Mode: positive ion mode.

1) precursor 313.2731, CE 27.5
(55.0550, 9) = C4H7+
(57.0343, 23) = C3H5O+
(57.0706, 62) = C4H9+
(67.0549, 12) = C5H7+
(69.0705, 11) = C5H9+
(71.0862, 40) = C5H11+
(79.0550, 1)
(81.0704, 16) = C6H9+
(83.0860, 14) = C6H11+
(85.0652, 2)
(85.1017, 21) = C6H13+
(89.0601, 4)
(95.0859, 23) = C7H11+
(97.1015, 6) = C7H13+
(99.1169, 1)
(103.0754, 2) = C5H11O2+
(109.1013, 10) = C8H13+
(123.1169, 5) = C9H15+ (C10H22O3 lost)
(137.1323, 2)
(239.2369, 4) = C16H31O+ (C3H6O2 lost)
(257.2466, 5)
(313.2731, 100) = precursor
Annotation: Probably MG 16:0, C19H38O4, as [M+H-H2O]+. (p = 0.84).

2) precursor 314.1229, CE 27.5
(69.0342, 3)
(70.0658, 3)
(79.0548, 3)
(84.0448, 2)
(85.0288, 5) = C4H5O2+
(86.0972, 4) = C5H12N+
(91.0546, 13) = C7H7+
(97.0290, 5) = C5H5O2+
(106.0654, 16) = C7H8N+
(109.0651, 3)
(116.0496, 4)
(134.0599, 100) = C8H8NO+ (C6H12O6 lost)
(136.0618, 7)
(152.0704, 16) = C8H10NO2+ (C6H10O5 lost)
(298.1071, 3)
Annotation: Tentatively CNc1ccccc1C(=O)OC1OC(CO)C(O)C(O)C1O or a related isomer (C14H19NO7, [M+H]+). (p = 0.51).
Structure candidates for C14H19NO7 [M+H]+, most likely first: CNc1ccccc1C(=O)OC1OC(CO)C(O)C(O)C1O, p=0.39; none of these, p=0.61

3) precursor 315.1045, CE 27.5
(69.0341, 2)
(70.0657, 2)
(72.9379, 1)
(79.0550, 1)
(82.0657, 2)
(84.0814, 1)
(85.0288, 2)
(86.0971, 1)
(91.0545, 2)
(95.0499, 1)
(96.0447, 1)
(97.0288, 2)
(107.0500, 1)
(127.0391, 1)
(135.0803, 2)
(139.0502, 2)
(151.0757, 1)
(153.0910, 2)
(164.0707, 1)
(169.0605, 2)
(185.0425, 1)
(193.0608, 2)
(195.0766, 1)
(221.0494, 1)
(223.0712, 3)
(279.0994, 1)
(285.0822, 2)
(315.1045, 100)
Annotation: Low-mass fragments fit 169.0605 C7H9N2O3+, 151.0757 C9H11O2+, 139.0502 C6H7N2O2+, 135.0803 C9H11O+, 127.0391 C6H7O3+, 97.0288 C5H5O2+, 96.0447 C5H6NO+, 91.0545 C7H7+, 85.0288 C4H5O2+, 82.0657 C5H8N+. Often a marker: 91.0545 (benzyl or tropylium); isomers are possible. Ranked ion formulas (unconfirmed): C10H15N6O6+ 0.36.

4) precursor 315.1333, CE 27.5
(67.0549, 3)
(120.0446, 3)
(136.0757, 3)
(148.0390, 3)
(165.0184, 3)
(168.0803, 3)
(182.0962, 3)
(183.0288, 4)
(184.0973, 3)
(184.1140, 3)
(197.0696, 4)
(198.0767, 7) = C9H12NO4+ (C8H7N lost)
(199.1230, 8) = C13H15N2+ (C4H4O4 lost)
(210.0913, 12) = C14H12NO+ (C3H7NO3 lost)
(211.0858, 8) = C13H11N2O+ (C4H8O3 lost)
(212.0918, 12) = C10H14NO4+ (C7H5N lost)
(213.1018, 8) = C13H13N2O+ (C4H6O3 lost)
(225.0654, 3)
(226.0715, 5)
(227.1175, 28) = C14H15N2O+ (C3H4O3 lost)
(238.0852, 5)
(239.0807, 3)
(240.0891, 15) = C14H12N2O2+•
(241.0969, 35) = C14H13N2O2+ (C3H6O2 lost)
(255.1125, 100) = C15H15N2O2+ (C2H4O2 lost)
(283.1074, 82) = C16H15N2O3+ (CH4O lost)
(285.0392, 4)
(315.1307, 8) = precursor
Annotation: Likely formula C17H18N2O4 ([M+H]+, ion C17H19N2O4+). (p = 0.80).

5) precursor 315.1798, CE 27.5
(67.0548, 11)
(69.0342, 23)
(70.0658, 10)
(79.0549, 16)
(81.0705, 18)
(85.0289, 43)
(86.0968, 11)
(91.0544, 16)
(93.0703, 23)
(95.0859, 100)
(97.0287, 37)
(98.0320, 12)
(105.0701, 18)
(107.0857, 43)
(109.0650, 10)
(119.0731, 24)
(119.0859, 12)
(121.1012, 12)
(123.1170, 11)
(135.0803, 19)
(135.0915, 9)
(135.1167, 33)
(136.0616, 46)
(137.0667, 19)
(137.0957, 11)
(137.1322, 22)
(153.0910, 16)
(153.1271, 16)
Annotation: Mass differences fit C6H10O5 to 153.1271, C6H12O6 to 135.1167. Low-mass fragments fit 153.1271 C10H17O+, 137.1322 C10H17+, 137.0957 C9H13O+, 136.0616 C5H6N5+, 135.1167 C10H15+, 135.0915 C8H11N2+, 135.0803 C9H11O+, 123.1170 C9H15+, 121.1012 C9H13+, 119.0859 C9H11+, 109.0650 C7H9O+, 107.0857 C8H11+, 105.0701 C8H9+, 97.0287 C5H5O2+, 95.0859 C7H11+, 93.0703 C7H9+, 91.0544 C7H7+, 86.0968 C5H12N+, 85.0289 C4H5O2+. Often a marker: 136.0616 (protonated adenine), 91.0544 (benzyl or tropylium); isomers are possible.

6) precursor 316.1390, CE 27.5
(56.9655, 11)
(61.0293, 2)
(67.0549, 4) = C5H7+
(69.0341, 6) = C4H5O+
(79.0548, 3)
(81.0340, 5) = C5H5O+
(81.0705, 3)
(85.0289, 9) = C4H5O2+
(91.0546, 9) = C7H7+
(95.0493, 2)
(97.0287, 7) = C5H5O2+
(98.9756, 7)
(108.0810, 9) = C7H10N+
(116.9861, 6)
(119.0192, 5)
(119.0493, 5) = C8H7O+ (C6H15NO6 lost)
(127.0393, 2)
(128.9859, 3)
(131.0184, 3)
(134.9964, 2)
(136.0755, 100) = C8H10NO+ (C6H12O6 lost)
(137.0595, 30) = C8H9O2+ (C6H13NO5 lost)
(146.9963, 3)
(154.0860, 55) = C8H12NO2+ (C6H10O5 lost)
(161.0291, 2)
(224.0796, 4)
(237.0284, 3)
(316.1383, 61) = precursor
Annotation: Likely formula C14H21NO7 ([M+H]+, ion C14H22NO7+). (p = 0.80).

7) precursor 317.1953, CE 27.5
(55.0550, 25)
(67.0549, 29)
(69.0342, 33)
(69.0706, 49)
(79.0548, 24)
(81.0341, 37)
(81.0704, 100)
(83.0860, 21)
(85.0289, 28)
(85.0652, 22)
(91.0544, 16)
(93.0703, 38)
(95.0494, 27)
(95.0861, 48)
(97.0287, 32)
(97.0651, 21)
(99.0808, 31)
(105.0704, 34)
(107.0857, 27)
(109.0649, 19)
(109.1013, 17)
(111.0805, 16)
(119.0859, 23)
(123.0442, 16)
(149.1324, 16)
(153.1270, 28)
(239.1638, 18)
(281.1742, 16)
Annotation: Mass differences fit 2 H2O to 281.1742. Low-mass fragments fit 153.1270 C10H17O+, 149.1324 C11H17+, 119.0859 C9H11+, 111.0805 C7H11O+, 109.1013 C8H13+, 109.0649 C7H9O+, 107.0857 C8H11+, 105.0704 C8H9+, 99.0808 C6H11O+, 97.0651 C6H9O+, 97.0287 C5H5O2+, 95.0861 C7H11+, 95.0494 C6H7O+, 93.0703 C7H9+, 91.0544 C7H7+, 85.0652 C5H9O+, 85.0289 C4H5O2+, 83.0860 C6H11+, 81.0704 C6H9+, 79.0548 C6H7+. Often a marker: 91.0544 (benzyl or tropylium); isomers are possible.

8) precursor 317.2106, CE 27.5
(55.0551, 16) = C4H7+
(57.0705, 10) = C4H9+
(67.0550, 61) = C5H7+
(81.0704, 33) = C6H9+
(88.0764, 11)
(91.0548, 18) = C7H7+
(93.0703, 25) = C7H9+
(95.0495, 30) = C6H7O+
(95.0860, 27) = C7H11+
(105.0702, 17) = C8H9+
(107.0859, 51) = C8H11+
(109.0651, 21) = C7H9O+
(109.1014, 100) = C8H13+
(119.0856, 70) = C9H11+ (C11H18O3 lost)
(121.1016, 11) = C9H13+ (C11H16O3 lost)
(123.0805, 28) = C8H11O+ (C12H18O2 lost)
(133.1011, 14) = C10H13+ (C10H16O3 lost)
(135.0808, 14) = C9H11O+ (C11H18O2 lost)
(137.0959, 80) = C9H13O+ (C11H16O2 lost)
(145.1010, 10) = C11H13+ (C9H16O3 lost)
(151.0752, 74) = C9H11O2+ (C11H18O lost)
(161.0962, 12) = C11H13O+ (C9H16O2 lost)
(189.1271, 41) = C13H17O+ (C7H12O2 lost)
(207.1378, 38) = C13H19O2+ (C7H10O lost)
(243.1388, 11) = C16H19O2+ (C4H10O lost)
(256.2638, 19)
(299.2002, 14) = C20H27O2+ (H2O lost)
(317.2108, 85) = precursor
Annotation: Likely formula C20H28O3 ([M+H]+, ion C20H29O3+). (p = 0.79).
Structure candidates for C20H28O3 [M+H]+, most likely first: hydroxyretinoate, CC(C=CC1=C(C)C(O)CCC1(C)C)=CC=CC(C)=CC(=O)O, p=0.18; CC(C=CC1=C(C)C(=O)C(O)CC1(C)C)=CC=CC(C)=CCO, p=0.07; CC(C=CC=C(C)C=CC(=O)C1(C)CC(O)CC1(C)C)=CC=O, p=0.05; CC(C=CC=C(C)C=CC12OC1(C)CC(O)CC2(C)C)=CC=O (in silico), p=0.03; none of these, p=0.67

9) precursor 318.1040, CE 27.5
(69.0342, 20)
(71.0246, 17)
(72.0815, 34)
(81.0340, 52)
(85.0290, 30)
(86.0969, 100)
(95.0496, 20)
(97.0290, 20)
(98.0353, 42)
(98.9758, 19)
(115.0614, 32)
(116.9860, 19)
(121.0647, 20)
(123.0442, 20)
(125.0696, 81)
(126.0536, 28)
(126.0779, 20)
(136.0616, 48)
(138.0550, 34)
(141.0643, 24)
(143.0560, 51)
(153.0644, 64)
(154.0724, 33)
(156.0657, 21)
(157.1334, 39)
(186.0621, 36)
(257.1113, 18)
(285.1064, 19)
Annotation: Mass differences fit C5H8O4 to 186.0621. Low-mass fragments fit 136.0616 C5H6N5+, 121.0647 C8H9O+, 98.0353 C3H4N3O+, 97.0290 C5H5O2+, 95.0496 C6H7O+, 86.0969 C5H12N+, 85.0290 C4H5O2+, 81.0340 C5H5O+. Often a marker: 136.0616 (protonated adenine), 86.0969 (leucine or isoleucine immonium); isomers are possible. Ranked ion formulas (unconfirmed): C10H16N5O7+ 0.43.

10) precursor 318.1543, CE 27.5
(57.0342, 5) = C3H5O+
(61.0291, 9) = C2H5O2+
(69.0342, 23) = C4H5O+
(72.0814, 6)
(73.0291, 4) = C3H5O2+
(81.0340, 9) = C5H5O+
(84.0450, 4)
(85.0289, 100) = C4H5O2+
(86.0968, 19)
(91.0396, 5) = C3H7O3+
(93.0703, 8) = C7H9+
(97.0288, 22) = C5H5O2+
(99.0443, 4) = C5H7O2+
(109.0286, 9) = C6H5O2+
(121.0649, 66) = C8H9O+ (C6H15NO6 lost)
(127.0390, 21) = C6H7O3+ (C8H17NO4 lost)
(138.0549, 6)
(138.0912, 5)
(145.0495, 32) = C6H9O4+ (C8H15NO3 lost)
(156.0651, 5) = C7H10NO3+ (C7H14O4 lost)
(156.1013, 11) = C8H14NO2+ (C6H10O5 lost)
(163.0599, 5) = C6H11O5+ (C8H13NO2 lost)
(180.0869, 15) = C6H14NO5+ (C8H10O2 lost)
(187.0749, 10) = C12H11O2+ (C2H13NO5 lost)
(189.1236, 4)
(201.1233, 8)
(205.0857, 7) = C12H13O3+ (C2H11NO4 lost)
(318.1544, 4) = precursor
Annotation: Tentatively Salidroside, OCC1OC(OCCc2ccc(O)cc2)C(O)C(O)C1O or a related isomer (C14H20O7, [M+NH4]+). (p = 0.64).
Structure candidates for C14H20O7 [M+NH4]+, most likely first: Salidroside, OCC1OC(OCCc2ccc(O)cc2)C(O)C(O)C1O, p=0.33; OCCc1ccc(OC2OC(CO)C(O)C(O)C2O)cc1, p=0.07; OCC1OC(OCCc2cccc(O)c2)C(O)C(O)C1O, p=0.03; none of these, p=0.57

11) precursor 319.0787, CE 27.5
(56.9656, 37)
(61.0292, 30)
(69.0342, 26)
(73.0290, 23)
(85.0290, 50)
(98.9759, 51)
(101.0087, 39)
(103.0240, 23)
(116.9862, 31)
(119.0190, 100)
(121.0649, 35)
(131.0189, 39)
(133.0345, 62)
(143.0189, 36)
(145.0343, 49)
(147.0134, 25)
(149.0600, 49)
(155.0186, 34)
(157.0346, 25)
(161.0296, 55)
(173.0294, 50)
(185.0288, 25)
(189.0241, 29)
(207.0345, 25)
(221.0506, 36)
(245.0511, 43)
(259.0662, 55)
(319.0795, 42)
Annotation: Low-mass fragments fit 121.0649 C8H9O+, 85.0290 C4H5O2+.

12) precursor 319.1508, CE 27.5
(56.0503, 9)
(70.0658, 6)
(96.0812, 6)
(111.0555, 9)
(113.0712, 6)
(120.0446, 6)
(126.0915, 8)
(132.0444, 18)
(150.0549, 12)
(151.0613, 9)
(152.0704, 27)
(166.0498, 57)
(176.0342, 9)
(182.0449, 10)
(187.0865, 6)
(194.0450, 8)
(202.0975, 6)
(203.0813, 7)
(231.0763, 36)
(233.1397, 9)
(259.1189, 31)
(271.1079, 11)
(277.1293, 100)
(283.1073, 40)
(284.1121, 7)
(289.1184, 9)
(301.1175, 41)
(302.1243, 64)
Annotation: Mass differences fit NH3 to 302.1243. Ranked ion formulas (unconfirmed): C14H19N6O3+ 0.84. If right, neutral C14H18N6O3, [M+H]+. Assuming C14H19N6O3+: fragments: 302.1243 C14H16N5O3+, 277.1293 C13H17N4O3+, 259.1189 C13H15N4O2+, 233.1397 C12H17N4O+, 231.0763 C12H11N2O3+, 203.0813 C11H11N2O2+, 202.0975 C11H12N3O+, 187.0865 C11H11N2O+, 176.0342 C9H6NO3+, 166.0498 C8H8NO3+, 152.0704 C8H10NO2+, 151.0613 C6H7N4O+, 150.0549 C8H8NO2+, 132.0444 C8H6NO+, 126.0915 C7H12NO+, 120.0446 C7H6NO+, 113.0712 C5H9N2O+, 111.0555 C5H7N2O+, 96.0812 C6H10N+, 70.0658 C4H8N+, 56.0503 C3H6N+.

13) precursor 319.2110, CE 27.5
(67.0550, 44) = C5H7+
(69.0706, 14) = C5H9+
(71.0498, 24) = C4H7O+
(79.0548, 28) = C6H7+
(81.0705, 41) = C6H9+
(85.0655, 14) = C5H9O+
(91.0546, 23) = C7H7+
(93.0703, 26) = C7H9+
(95.0495, 15) = C6H7O+
(95.0858, 22) = C7H11+
(105.0702, 15) = C8H9+
(107.0858, 13) = C8H11+
(109.0651, 18) = C7H9O+
(109.1016, 14) = C8H13+
(119.0857, 16) = C9H11+
(121.1013, 18) = C9H13+ (C7H18O6 lost)
(125.0596, 15) = C7H9O2+ (C9H22O4 lost)
(126.0913, 16)
(131.0855, 16) = C10H11+ (C6H20O6 lost)
(137.0596, 14) = C8H9O2+ (C8H22O4 lost)
(166.0496, 26)
(187.1478, 13) = C14H19+ (C2H12O6 lost)
(227.1190, 13)
(270.0998, 17)
(272.1152, 35)
(273.1234, 47)
(283.1057, 18)
(301.1179, 100)
Annotation: Best ion formula, uncertain: C16H31O6+. (p = 0.61).

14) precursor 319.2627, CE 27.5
(53.0393, 5) = C4H5+
(55.0550, 18) = C4H7+
(67.0549, 34) = C5H7+
(69.0706, 17) = C5H9+
(79.0548, 66) = C6H7+
(81.0704, 49) = C6H9+
(83.0861, 7) = C6H11+
(91.0546, 24) = C7H7+
(93.0703, 100) = C7H9+
(95.0496, 6) = C6H7O+
(95.0859, 36) = C7H11+
(105.0697, 13) = C8H9+
(107.0857, 47) = C8H11+
(109.1014, 17) = C8H13+
(119.0856, 14) = C9H11+
(121.1012, 49) = C9H13+ (C12H22O2 lost)
(123.1169, 4)
(131.0855, 4) = C10H11+ (C11H24O2 lost)
(133.1012, 11) = C10H13+ (C11H22O2 lost)
(135.1167, 47) = C10H15+ (C11H20O2 lost)
(145.1011, 5) = C11H13+ (C10H22O2 lost)
(147.1168, 8) = C11H15+ (C10H20O2 lost)
(149.1323, 35) = C11H17+ (C10H18O2 lost)
(159.1171, 5) = C12H15+ (C9H20O2 lost)
(163.1482, 15) = C12H19+ (C9H16O2 lost)
(173.1319, 4) = C13H17+ (C8H18O2 lost)
(287.2369, 6) = C20H31O+ (CH4O lost)
(319.2628, 51) = precursor
Annotation: A weak lead: FA 20:3;O methyl ester, C21H36O3, [M+H-H2O]+. (p = 0.71).

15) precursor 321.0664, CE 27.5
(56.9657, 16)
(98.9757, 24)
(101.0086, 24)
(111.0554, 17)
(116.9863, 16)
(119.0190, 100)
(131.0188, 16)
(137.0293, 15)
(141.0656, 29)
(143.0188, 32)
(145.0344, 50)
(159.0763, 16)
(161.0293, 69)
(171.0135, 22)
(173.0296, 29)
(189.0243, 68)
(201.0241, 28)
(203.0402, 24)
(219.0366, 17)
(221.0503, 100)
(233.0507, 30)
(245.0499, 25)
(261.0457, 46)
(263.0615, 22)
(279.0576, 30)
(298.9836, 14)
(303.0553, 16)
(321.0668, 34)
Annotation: Mass differences fit C2H2O to 279.0576, C2H4O2 to 261.0457, C5H8O4 to 189.0243, C6H8O6 to 145.0344. Low-mass fragments fit 141.0656 C6H9N2O2+, 111.0554 C5H7N2O+.

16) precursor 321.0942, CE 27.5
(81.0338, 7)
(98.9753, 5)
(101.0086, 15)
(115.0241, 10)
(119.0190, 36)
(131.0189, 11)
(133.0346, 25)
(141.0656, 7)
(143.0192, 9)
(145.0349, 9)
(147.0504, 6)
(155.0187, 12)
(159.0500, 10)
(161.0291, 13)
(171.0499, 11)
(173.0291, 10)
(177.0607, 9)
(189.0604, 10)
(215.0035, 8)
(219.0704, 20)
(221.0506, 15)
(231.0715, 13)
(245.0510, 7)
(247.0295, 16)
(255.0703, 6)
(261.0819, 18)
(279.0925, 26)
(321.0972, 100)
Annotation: Low-mass fragments fit 141.0656 C6H9N2O2+, 81.0338 C5H5O+.

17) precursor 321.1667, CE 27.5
(55.0549, 1) = C4H7+
(67.0548, 3) = C5H7+
(69.0704, 2) = C5H9+
(70.8803, 2)
(79.0547, 2) = C6H7+
(81.0339, 2) = C5H5O+
(81.0704, 3) = C6H9+
(83.0860, 1) = C6H11+
(91.0544, 1) = C7H7+
(93.0702, 2) = C7H9+
(95.0493, 1) = C6H7O+
(95.0859, 3) = C7H11+
(105.0700, 2) = C8H9+
(107.0856, 2) = C8H11+
(109.0286, 1) = C6H5O2+
(109.1012, 2) = C8H13+
(117.0696, 1) = C9H9+
(119.0853, 1) = C9H11+
(121.1013, 1) = C9H13+
(123.0803, 3) = C8H11O+ (C8H15NaO4 lost)
(131.0854, 1) = C10H11+ (C6H15NaO5 lost)
(133.1006, 1) = C10H13+ (C6H13NaO5 lost)
(145.0279, 1) = C9H5O2+ (C7H21NaO3 lost)
(151.0753, 4) = C9H11O2+ (C7H15NaO3 lost)
(177.0544, 1)
(207.1372, 2) = C13H19O2+ (C3H7NaO3 lost)
(303.2317, 1)
(321.1667, 100) = precursor
Annotation: Likely formula C16H26O5 ([M+Na]+, ion C16H26NaO5+). (p = 0.77).
Structure candidates for C16H26O5 [M+Na]+, most likely first: Artemether, COC1OC2OC3(C)CCC4C(C)CCC(C1C)C24OO3, p=0.15; CC1CCC2C(C)C(O)OC3OC4(C)CCC1C32COO4, p=0.13; CC1CCC2(C)C(C)C(O)OC3OC4(C)CCC1C32OO4, p=0.09; none of these, p=0.63

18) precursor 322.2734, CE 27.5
(55.0550, 8) = C4H7+
(62.0608, 100) = C2H8NO+
(67.0549, 18) = C5H7+
(69.0705, 5) = C5H9+
(79.0549, 12) = C6H7+
(81.0704, 21) = C6H9+
(83.0860, 4)
(91.0547, 6) = C7H7+
(93.0703, 14) = C7H9+
(95.0859, 16) = C7H11+
(97.1015, 4)
(105.0702, 4) = C8H9+
(107.0858, 8) = C8H11+
(109.1015, 6) = C8H13+
(119.0857, 3)
(121.1013, 6) = C9H13+
(123.1168, 2)
(131.0856, 3)
(133.1010, 3)
(135.1170, 3)
(145.1009, 3)
(149.1327, 2)
(243.2102, 2)
(261.2205, 4) = C18H29O+ (C2H7NO lost)
(291.1951, 13)
(304.2635, 2)
(305.2113, 2)
(322.2740, 12) = precursor
Annotation: A weak lead: NAE 18:3, C20H35NO2, [M+H]+. (p = 0.97).

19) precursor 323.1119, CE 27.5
(69.0342, 5) = C4H5O+
(83.0497, 5) = C5H7O+
(89.0390, 8) = C7H5+
(111.0443, 3)
(117.0336, 24) = C8H5O+
(134.0358, 2)
(135.0442, 2)
(137.0595, 5) = C8H9O2+ (C8H10O5 lost)
(145.0282, 57) = C9H5O2+ (C7H14O5 lost)
(149.0596, 8) = C9H9O2+ (C7H10O5 lost)
(177.0544, 100) = C10H9O3+ (C6H10O4 lost)
(178.0578, 3)
(179.0700, 3)
(287.0907, 2)
(305.1018, 2)
(323.1118, 4) = precursor
Annotation: Tentatively COc1cc(C=CC(=O)OC2C(C)OC(O)C(O)C2O)ccc1O or a related isomer (C16H20O8, [M+H-H2O]+). Class: Cinnamic acids and derivatives. (p = 0.52).
Structure candidates for C16H20O8 [M+H-H2O]+, most likely first: COc1cc(C=CC(=O)OC2C(C)OC(O)C(O)C2O)ccc1O, p=0.40; COc1cc(C=CC(=O)OC2C(O)C(C)OC(O)C2O)ccc1O, p=0.06; COc1cc(C=CC(=O)OC2C(O)OC(C)C(O)C2O)ccc1O, p=0.06; none of these, p=0.48

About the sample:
Study organism: Catalpa ovata
MS platform: Q Exactive
Project: Reference metabolome of Catalpa ovata, several tissues, redundant spectra removed
